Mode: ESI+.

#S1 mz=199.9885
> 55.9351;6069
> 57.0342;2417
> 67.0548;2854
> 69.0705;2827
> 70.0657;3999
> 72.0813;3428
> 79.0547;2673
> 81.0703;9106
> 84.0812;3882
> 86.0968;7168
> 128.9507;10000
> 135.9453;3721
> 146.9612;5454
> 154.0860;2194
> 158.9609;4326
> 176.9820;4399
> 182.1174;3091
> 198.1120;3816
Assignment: Likely inorganic or metal-containing ion. A better scan would help confirm this. Confidence 0.74. Observed at 127 s.

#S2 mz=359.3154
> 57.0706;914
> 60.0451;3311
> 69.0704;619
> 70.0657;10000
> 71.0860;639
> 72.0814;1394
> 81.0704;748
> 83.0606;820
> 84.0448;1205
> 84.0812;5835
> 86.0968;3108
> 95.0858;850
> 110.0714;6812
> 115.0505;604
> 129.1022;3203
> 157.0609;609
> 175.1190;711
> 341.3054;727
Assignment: Fragments with one fitting formula: 157.0609 C6H9N2O3+, 115.0505 C4H7N2O2+, 110.0714 C5H8N3+, 95.0858 C7H11+, 86.0968 C5H12N+, 84.0812 C5H10N+, 84.0448 C4H6NO+, 83.0606 C4H7N2+, 81.0704 C6H9+, 72.0814 C4H10N+, 71.0860 C5H11+, 70.0657 C4H8N+, 69.0704 C5H9+, 60.0451 C2H6NO+, 57.0706 C4H9+. Commonly read as 110.0714 (histidine immonium), 86.0968 (leucine or isoleucine immonium), 84.0812 (lysine or pipecolate immonium), though other structures fit. Ranked ion formulas (unconfirmed): C22H39N4+, score 0.43. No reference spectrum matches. Observed at 120 s.

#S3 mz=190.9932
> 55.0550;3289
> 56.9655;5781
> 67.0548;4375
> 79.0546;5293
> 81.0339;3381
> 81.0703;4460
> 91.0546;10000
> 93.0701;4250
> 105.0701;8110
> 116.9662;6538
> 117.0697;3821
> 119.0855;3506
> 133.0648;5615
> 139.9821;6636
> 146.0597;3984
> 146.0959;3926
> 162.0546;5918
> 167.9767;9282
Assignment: Likely inorganic or metal-containing ion. A better scan would help confirm this. Confidence 0.78. Observed at 119 s.

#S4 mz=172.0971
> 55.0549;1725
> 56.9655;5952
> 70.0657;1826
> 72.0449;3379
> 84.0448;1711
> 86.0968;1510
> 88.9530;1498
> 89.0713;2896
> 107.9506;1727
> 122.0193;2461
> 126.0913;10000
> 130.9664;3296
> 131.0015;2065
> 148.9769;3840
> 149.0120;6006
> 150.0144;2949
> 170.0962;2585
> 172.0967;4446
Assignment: Ion formula probably C8H14NO3+. A better scan would help confirm this. Much of the strong signal is not assigned to this ion. Observed at 123 s.

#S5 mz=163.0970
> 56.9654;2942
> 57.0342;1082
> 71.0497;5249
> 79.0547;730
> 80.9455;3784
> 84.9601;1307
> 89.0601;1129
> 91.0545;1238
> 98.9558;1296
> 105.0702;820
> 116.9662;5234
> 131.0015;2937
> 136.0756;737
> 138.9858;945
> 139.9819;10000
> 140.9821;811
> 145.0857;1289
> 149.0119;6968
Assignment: C7H15O4+; most likely C7H14O4 as [M+H]+. No structure assigned. Much of the strong signal is not assigned to this ion. Observed at 126 s.

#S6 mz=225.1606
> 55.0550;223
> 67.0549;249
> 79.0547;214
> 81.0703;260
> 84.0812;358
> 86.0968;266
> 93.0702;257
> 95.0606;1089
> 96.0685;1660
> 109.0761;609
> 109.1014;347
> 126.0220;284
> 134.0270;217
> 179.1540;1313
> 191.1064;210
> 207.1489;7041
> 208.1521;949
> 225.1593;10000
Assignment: C12H21N2O2+; most likely C12H20N2O2 as [M+H]+. No structure assigned. Confidence 0.72. Observed at 135 s.
Fragment ions: 84.0812: C5H10N+ | 95.0606: C5H7N2+ | 109.0761: C6H9N2+ | 109.1014: C8H13+ | 179.1540: C11H19N2+ (loss of CH2O2) | 207.1489: C12H19N2O+ (loss of H2O) | 225.1593: precursor

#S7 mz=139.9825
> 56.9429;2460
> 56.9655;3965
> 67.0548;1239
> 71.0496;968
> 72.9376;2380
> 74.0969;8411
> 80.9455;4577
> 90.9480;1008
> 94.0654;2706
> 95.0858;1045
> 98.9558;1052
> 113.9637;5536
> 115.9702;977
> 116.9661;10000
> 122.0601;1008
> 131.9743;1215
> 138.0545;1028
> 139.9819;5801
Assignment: Likely inorganic or metal-containing ion. Confidence 0.80. Observed at 122 s.

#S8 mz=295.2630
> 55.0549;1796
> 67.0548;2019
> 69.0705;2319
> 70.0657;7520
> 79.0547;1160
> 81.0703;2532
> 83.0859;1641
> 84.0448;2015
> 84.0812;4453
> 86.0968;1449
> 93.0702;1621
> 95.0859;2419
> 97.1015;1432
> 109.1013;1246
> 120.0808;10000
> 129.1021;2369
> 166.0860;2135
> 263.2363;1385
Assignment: Fragments with one fitting formula: 109.1013 C8H13+, 97.1015 C7H13+, 95.0859 C7H11+, 93.0702 C7H9+, 86.0968 C5H12N+, 84.0812 C5H10N+, 84.0448 C4H6NO+, 83.0859 C6H11+, 81.0703 C6H9+, 79.0547 C6H7+, 70.0657 C4H8N+, 69.0705 C5H9+, 67.0548 C5H7+, 55.0549 C4H7+. Commonly read as 84.0812 (lysine or pipecolate immonium), 84.0448 (glutamate or glutamine fragment), 70.0657 (proline immonium), though other structures fit. No confident formula. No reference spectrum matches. Observed at 119 s.

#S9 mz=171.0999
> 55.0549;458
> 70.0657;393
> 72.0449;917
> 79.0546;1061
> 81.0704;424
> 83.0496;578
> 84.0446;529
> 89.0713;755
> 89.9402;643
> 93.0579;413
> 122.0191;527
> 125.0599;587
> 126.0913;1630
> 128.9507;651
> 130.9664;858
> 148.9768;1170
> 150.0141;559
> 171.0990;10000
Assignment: Fragments with one fitting formula: 125.0599 C7H9O2+. No confident formula. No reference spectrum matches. Observed at 131 s.

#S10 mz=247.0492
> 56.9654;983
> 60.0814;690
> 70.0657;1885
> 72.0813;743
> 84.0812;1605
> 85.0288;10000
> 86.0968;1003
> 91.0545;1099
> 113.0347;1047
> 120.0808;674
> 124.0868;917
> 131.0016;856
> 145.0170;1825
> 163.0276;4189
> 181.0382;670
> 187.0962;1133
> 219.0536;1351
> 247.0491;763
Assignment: Fragments with one fitting formula: 124.0868 C6H10N3+, 113.0347 C4H5N2O2+, 91.0545 C7H7+, 85.0288 C4H5O2+, 84.0812 C5H10N+, 72.0813 C4H10N+, 70.0657 C4H8N+, 60.0814 C3H10N+. Commonly read as 85.0288 (the acylcarnitine marker), 84.0812 (lysine or pipecolate immonium), 70.0657 (proline immonium), though other structures fit. No confident formula. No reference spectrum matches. Observed at 122 s.

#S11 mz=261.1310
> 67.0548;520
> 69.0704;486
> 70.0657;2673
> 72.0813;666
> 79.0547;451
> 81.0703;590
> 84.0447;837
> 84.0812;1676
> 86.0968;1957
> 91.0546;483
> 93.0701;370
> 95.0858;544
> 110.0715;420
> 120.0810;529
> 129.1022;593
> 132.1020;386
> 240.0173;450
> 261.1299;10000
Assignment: Fragments with one fitting formula: 132.1020 C6H14NO2+, 120.0810 C8H10N+, 110.0715 C5H8N3+, 95.0858 C7H11+, 93.0701 C7H9+, 91.0546 C7H7+, 86.0968 C5H12N+, 84.0812 C5H10N+, 84.0447 C4H6NO+, 81.0703 C6H9+, 79.0547 C6H7+, 72.0813 C4H10N+, 70.0657 C4H8N+, 69.0704 C5H9+, 67.0548 C5H7+. Commonly read as 120.0810 (phenylalanine immonium), 110.0715 (histidine immonium), 91.0546 (benzyl or tropylium), though other structures fit. No confident formula. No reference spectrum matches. Observed at 121 s.

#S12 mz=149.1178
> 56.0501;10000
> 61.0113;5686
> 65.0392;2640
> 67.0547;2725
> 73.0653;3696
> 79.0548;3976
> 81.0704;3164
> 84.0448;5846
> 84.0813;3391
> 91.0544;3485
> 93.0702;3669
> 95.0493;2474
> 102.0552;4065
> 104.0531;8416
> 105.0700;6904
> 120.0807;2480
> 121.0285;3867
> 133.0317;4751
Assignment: Fragments with one fitting formula: 84.0813 C5H10N+, 73.0653 C4H9O+. Commonly read as 84.0813 (lysine or pipecolate immonium), though other structures fit. No confident formula. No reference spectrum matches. Observed at 134 s.

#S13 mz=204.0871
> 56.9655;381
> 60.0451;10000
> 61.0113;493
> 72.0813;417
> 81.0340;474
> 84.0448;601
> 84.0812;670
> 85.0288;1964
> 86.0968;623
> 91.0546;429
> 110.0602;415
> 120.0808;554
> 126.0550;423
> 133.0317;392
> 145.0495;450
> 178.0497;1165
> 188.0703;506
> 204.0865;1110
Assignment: Ion formula probably C8H14NO5+. A better scan would help confirm this. Confidence 0.64. Observed at 122 s.
Fragment ions: 60.0451: C2H6NO+ | 72.0813: C4H10N+ | 81.0340: C5H5O+ | 84.0448: C4H6NO+ | 84.0812: C5H10N+ | 85.0288: C4H5O2+ | 86.0968: C5H12N+ | 91.0546: C7H7+ | 110.0602: C6H8NO+ (loss of C2H6O4) | 126.0550: C6H8NO2+ (loss of C2H6O3) | 145.0495: C6H9O4+ (loss of C2H5NO) | 204.0865: precursor

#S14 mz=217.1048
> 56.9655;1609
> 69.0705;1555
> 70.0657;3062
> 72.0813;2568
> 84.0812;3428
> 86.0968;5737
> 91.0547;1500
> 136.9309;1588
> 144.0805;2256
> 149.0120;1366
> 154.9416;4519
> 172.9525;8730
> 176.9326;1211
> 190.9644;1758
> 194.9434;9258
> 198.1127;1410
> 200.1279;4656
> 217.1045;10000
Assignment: Likely inorganic or metal-containing ion. A better scan would help confirm this. Confidence 0.78. Observed at 123 s.

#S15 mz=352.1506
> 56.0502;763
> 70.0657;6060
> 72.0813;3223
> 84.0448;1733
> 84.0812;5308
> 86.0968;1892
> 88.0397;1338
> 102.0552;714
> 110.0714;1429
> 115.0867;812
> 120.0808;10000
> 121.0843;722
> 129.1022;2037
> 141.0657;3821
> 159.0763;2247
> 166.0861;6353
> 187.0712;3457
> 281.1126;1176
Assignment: [M+H]+ of C16H21N3O6; a weak lead is Ala-Asp-Phe, CC(N)C(=O)NC(CC(=O)O)C(=O)NC(Cc1ccccc1)C(=O)O or something close to it. Confidence 0.52. Observed at 123 s.
Chance of each structure for C16H21N3O6 [M+H]+: Ala-Asp-Phe, CC(N)C(=O)NC(CC(=O)O)C(=O)NC(Cc1ccccc1)C(=O)O: 0.29 | none of these: 0.71
Fragment ions: 56.0502: C3H6N+ | 70.0657: C4H8N+ | 72.0813: C4H10N+ | 84.0448: C4H6NO+ | 84.0812: C5H10N+ | 86.0968: C5H12N+ | 88.0397: C3H6NO2+ | 102.0552: C4H8NO2+ | 110.0714: C5H8N3+ | 115.0867: C5H11N2O+ | 120.0808: C8H10N+ | 129.1022: C6H13N2O+ | 141.0657: C6H9N2O2+ | 159.0763: C6H11N2O3+ | 166.0861: C9H12NO2+ | 187.0712: C7H11N2O4+ | 281.1126: C13H17N2O5+ (loss of C3H5NO)

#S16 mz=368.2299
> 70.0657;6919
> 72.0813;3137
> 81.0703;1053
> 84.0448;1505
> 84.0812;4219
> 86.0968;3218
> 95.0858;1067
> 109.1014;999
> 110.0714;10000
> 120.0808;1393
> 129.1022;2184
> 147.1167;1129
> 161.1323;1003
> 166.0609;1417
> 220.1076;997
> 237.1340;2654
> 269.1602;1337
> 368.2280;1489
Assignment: [M+H]+ of C17H29N5O4; a weak lead is CC(C)CC(N)C(=O)NC(Cc1cnc[nH]1)C(=O)NC(C(=O)O)C(C)C or something close to it. Confidence 0.50. Observed at 129 s.
Fragment ions: 70.0657: C4H8N+ | 72.0813: C4H10N+ | 81.0703: C6H9+ | 84.0448: C4H6NO+ | 84.0812: C5H10N+ | 86.0968: C5H12N+ | 95.0858: C7H11+ | 109.1014: C8H13+ | 110.0714: C5H8N3+ | 120.0808: C8H10N+ | 129.1022: C6H13N2O+ | 147.1167: C11H15+ | 161.1323: C12H17+ | 166.0609: C7H8N3O2+ | 220.1076: C11H14N3O2+ | 269.1602: C12H21N4O3+ (loss of C5H9NO) | 368.2280: precursor

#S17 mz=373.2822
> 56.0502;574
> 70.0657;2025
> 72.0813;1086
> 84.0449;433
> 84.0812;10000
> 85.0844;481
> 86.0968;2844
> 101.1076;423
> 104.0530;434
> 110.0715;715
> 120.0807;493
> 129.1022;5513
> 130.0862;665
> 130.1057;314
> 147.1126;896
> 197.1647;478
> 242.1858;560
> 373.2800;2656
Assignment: [M+H]+ of C18H36N4O4; a weak lead is Lys-Ile-Leu, CCC(C)C(NC(=O)C(N)CCCCN)C(=O)NC(CC(C)C)C(=O)O or something close to it. Confidence 0.52. Observed at 132 s.
Fragment ions: 56.0502: C3H6N+ | 70.0657: C4H8N+ | 72.0813: C4H10N+ | 84.0449: C4H6NO+ | 84.0812: C5H10N+ | 86.0968: C5H12N+ | 101.1076: C5H13N2+ | 110.0715: C5H8N3+ | 120.0807: C8H10N+ | 129.1022: C6H13N2O+ | 130.0862: C6H12NO2+ | 147.1126: C6H15N2O2+ | 197.1647: C11H21N2O+ | 242.1858: C12H24N3O2+ | 373.2800: precursor

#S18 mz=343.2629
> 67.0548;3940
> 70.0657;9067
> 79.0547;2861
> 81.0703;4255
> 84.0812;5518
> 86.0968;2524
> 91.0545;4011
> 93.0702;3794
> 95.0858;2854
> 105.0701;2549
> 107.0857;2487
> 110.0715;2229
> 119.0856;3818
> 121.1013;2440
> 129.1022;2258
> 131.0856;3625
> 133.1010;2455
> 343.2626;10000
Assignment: Fragments with one fitting formula: 133.1010 C10H13+, 131.0856 C10H11+, 119.0856 C9H11+, 110.0715 C5H8N3+, 107.0857 C8H11+, 105.0701 C8H9+, 95.0858 C7H11+, 93.0702 C7H9+, 91.0545 C7H7+, 86.0968 C5H12N+, 84.0812 C5H10N+, 81.0703 C6H9+, 79.0547 C6H7+, 70.0657 C4H8N+, 67.0548 C5H7+. Commonly read as 110.0715 (histidine immonium), 91.0545 (benzyl or tropylium), 86.0968 (leucine or isoleucine immonium), though other structures fit. No confident formula. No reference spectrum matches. Observed at 119 s.

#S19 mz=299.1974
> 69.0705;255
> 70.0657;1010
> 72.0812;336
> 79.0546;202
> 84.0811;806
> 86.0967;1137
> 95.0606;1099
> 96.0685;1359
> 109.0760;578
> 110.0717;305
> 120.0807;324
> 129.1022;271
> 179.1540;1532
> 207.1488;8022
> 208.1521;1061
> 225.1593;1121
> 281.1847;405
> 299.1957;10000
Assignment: Fragments with one fitting formula: 109.0760 C6H9N2+, 95.0606 C5H7N2+, 86.0967 C5H12N+, 84.0811 C5H10N+, 70.0657 C4H8N+. No confident formula. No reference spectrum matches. Observed at 134 s.

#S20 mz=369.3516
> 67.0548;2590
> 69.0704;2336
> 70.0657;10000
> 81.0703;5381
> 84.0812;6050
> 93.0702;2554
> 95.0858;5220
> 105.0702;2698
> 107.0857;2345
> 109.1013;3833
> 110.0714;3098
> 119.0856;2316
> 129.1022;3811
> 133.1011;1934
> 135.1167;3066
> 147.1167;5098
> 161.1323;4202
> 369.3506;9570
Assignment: Fragments with one fitting formula: 161.1323 C12H17+, 147.1167 C11H15+, 135.1167 C10H15+, 133.1011 C10H13+, 119.0856 C9H11+, 110.0714 C5H8N3+, 109.1013 C8H13+, 107.0857 C8H11+, 105.0702 C8H9+, 95.0858 C7H11+, 93.0702 C7H9+, 84.0812 C5H10N+, 81.0703 C6H9+, 70.0657 C4H8N+, 69.0704 C5H9+, 67.0548 C5H7+. Commonly read as 110.0714 (histidine immonium), 84.0812 (lysine or pipecolate immonium), 70.0657 (proline immonium), though other structures fit. No confident formula. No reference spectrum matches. Observed at 121 s.

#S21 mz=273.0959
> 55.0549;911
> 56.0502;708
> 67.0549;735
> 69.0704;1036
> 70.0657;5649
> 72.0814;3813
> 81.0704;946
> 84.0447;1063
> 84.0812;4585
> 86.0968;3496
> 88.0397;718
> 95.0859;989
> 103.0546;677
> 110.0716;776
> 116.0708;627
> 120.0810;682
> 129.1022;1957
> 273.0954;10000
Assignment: Fragments with one fitting formula: 120.0810 C8H10N+, 116.0708 C5H10NO2+, 110.0716 C5H8N3+, 103.0546 C8H7+, 95.0859 C7H11+, 88.0397 C3H6NO2+, 86.0968 C5H12N+, 84.0812 C5H10N+, 84.0447 C4H6NO+, 81.0704 C6H9+, 72.0814 C4H10N+, 70.0657 C4H8N+, 69.0704 C5H9+, 67.0549 C5H7+, 56.0502 C3H6N+, 55.0549 C4H7+. Commonly read as 86.0968 (leucine or isoleucine immonium), 84.0812 (lysine or pipecolate immonium), 84.0447 (glutamate or glutamine fragment), though other structures fit. No confident formula. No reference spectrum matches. Observed at 121 s.

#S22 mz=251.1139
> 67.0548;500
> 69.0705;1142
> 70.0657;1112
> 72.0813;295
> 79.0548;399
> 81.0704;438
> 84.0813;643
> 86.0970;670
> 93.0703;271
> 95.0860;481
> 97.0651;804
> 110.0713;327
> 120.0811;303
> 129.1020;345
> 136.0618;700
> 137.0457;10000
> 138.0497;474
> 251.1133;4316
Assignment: Ranked ion formulas (unconfirmed): C11H15N4O3+, score 0.84. The first would be C11H14N4O3 as [M+H]+. If C11H15N4O3+: main product ions: 137.0457 C5H5N4O+, 97.0651 C6H9O+, 95.0860 C7H11+, 86.0970 C5H12N+, 84.0813 C5H10N+, 81.0704 C6H9+, 70.0657 C4H8N+, 69.0705 C5H9+, 67.0548 C5H7+. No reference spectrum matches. Observed at 120 s.

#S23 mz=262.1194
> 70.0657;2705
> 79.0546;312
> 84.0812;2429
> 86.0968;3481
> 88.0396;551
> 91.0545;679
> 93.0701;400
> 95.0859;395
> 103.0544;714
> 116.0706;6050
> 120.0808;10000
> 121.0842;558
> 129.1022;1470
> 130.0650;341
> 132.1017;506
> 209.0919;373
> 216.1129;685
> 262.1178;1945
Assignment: Ion formula probably C13H16N3O3+. A better scan would help confirm this. Confidence 0.66. Observed at 134 s.
Chance of each structure for C13H15N3O3 [M+H]+: Glycyl-tryptophan, NCC(=O)NC(Cc1c[nH]c2ccccc12)C(=O)O: 0.46 | none of these: 0.54
Fragment ions: 70.0657: C4H8N+ | 84.0812: C5H10N+ | 86.0968: C5H12N+ | 88.0396: C3H6NO2+ | 91.0545: C7H7+ | 93.0701: C7H9+ | 103.0544: C8H7+ | 116.0706: C5H10NO2+ | 120.0808: C8H10N+ | 216.1129: C12H14N3O+ (loss of CH2O2) | 262.1178: precursor

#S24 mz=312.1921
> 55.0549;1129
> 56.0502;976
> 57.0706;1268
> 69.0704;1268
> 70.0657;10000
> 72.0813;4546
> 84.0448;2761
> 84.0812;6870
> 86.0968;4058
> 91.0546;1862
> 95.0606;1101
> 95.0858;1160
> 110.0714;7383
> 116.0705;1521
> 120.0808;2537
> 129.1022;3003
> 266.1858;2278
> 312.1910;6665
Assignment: Ion formula probably C15H26N3O4+. A better scan would help confirm this. Confidence 0.70. Observed at 124 s.
Fragment ions: 55.0549: C4H7+ | 56.0502: C3H6N+ | 57.0706: C4H9+ | 69.0704: C5H9+ | 70.0657: C4H8N+ | 72.0813: C4H10N+ | 84.0448: C4H6NO+ | 84.0812: C5H10N+ | 86.0968: C5H12N+ | 91.0546: C7H7+ | 95.0606: C5H7N2+ | 95.0858: C7H11+ | 110.0714: C5H8N3+ | 116.0705: C5H10NO2+ | 120.0808: C8H10N+ | 129.1022: C6H13N2O+ | 266.1858: C14H24N3O2+ (loss of CH2O2) | 312.1910: precursor

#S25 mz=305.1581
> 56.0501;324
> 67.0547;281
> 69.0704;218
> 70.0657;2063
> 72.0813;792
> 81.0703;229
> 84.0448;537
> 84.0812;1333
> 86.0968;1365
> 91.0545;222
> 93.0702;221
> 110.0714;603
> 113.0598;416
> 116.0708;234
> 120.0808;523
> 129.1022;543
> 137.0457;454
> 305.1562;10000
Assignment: Fragments with one fitting formula: 120.0808 C8H10N+, 116.0708 C5H10NO2+, 113.0598 C6H9O2+, 110.0714 C5H8N3+, 93.0702 C7H9+, 91.0545 C7H7+, 86.0968 C5H12N+, 84.0812 C5H10N+, 84.0448 C4H6NO+, 81.0703 C6H9+, 72.0813 C4H10N+, 70.0657 C4H8N+, 69.0704 C5H9+, 67.0547 C5H7+, 56.0501 C3H6N+. Commonly read as 120.0808 (phenylalanine immonium), 110.0714 (histidine immonium), 86.0968 (leucine or isoleucine immonium), though other structures fit. No confident formula. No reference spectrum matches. Observed at 129 s.

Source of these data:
Sample origin: Mus musculus
Instrument: Q Exactive Plus
Treatment: infected, benznidazole
Strain: C3H/HeJ
Time: 17 days after infection
Method: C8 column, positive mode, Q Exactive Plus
Health: acute Chagas disease
Material: oesophagus
Project: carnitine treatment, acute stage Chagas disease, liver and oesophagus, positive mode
